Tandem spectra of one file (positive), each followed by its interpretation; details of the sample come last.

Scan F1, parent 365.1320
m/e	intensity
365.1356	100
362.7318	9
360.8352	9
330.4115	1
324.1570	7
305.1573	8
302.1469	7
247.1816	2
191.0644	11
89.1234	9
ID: Composition C20H22NaO5+; not identified further. Another ion of the same compound would help confirm this. RT 0.8 min.

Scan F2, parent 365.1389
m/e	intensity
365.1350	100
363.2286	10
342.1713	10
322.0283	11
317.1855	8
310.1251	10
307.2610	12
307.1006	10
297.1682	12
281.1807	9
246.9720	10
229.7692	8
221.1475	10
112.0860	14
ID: Ion formula probably C20H22NaO5+. Another ion of the same compound would help confirm this. RT 1.6 min.

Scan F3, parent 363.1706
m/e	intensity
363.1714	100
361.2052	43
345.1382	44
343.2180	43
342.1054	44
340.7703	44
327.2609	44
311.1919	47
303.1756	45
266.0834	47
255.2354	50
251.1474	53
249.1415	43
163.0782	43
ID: Ion formula probably C22H23N2O3+. Much of the strong signal is not assigned to this ion. RT 4.6 min.

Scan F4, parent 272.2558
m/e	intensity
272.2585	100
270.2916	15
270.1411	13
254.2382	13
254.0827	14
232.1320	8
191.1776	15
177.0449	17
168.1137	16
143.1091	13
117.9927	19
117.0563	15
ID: Ion formula probably C16H34NO2+. A better scan would help confirm this. RT 5.2 min.

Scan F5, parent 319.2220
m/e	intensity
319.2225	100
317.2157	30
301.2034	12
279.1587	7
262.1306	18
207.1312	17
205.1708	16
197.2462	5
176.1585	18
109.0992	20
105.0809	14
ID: Ion formula probably C18H32NaO3+. Another ion of the same compound would help confirm this. RT 6.7 min.

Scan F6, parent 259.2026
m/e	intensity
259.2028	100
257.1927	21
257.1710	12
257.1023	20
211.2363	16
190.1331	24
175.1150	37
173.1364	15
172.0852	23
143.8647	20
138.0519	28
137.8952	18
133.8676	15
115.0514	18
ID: Ion formula probably C16H28NaO+. Another ion of the same compound would help confirm this. RT 7.3 min.

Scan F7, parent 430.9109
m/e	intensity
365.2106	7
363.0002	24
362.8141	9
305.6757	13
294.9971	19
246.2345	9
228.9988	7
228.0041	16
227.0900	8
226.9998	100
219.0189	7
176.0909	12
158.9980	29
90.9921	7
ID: Likely inorganic or metal-containing ion. A better scan would help confirm this. Confidence 0.62. RT 9.9 min.

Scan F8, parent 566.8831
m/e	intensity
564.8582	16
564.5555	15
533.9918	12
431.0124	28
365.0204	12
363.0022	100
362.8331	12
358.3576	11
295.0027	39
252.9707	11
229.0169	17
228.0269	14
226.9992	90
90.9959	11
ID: Likely inorganic or metal-containing ion. A better scan would help confirm this. Confidence 0.63. RT 9.9 min.

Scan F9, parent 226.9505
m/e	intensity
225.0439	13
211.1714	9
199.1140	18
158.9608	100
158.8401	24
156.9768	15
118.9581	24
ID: Likely inorganic or metal-containing ion. Confidence 0.65. RT 9.9 min.

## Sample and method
Organism or sample type: Homo sapiens
Instrument: maXis
Clinical group: healthy
Extract: ethanol-water (1:1)
Material: skin swab
Method: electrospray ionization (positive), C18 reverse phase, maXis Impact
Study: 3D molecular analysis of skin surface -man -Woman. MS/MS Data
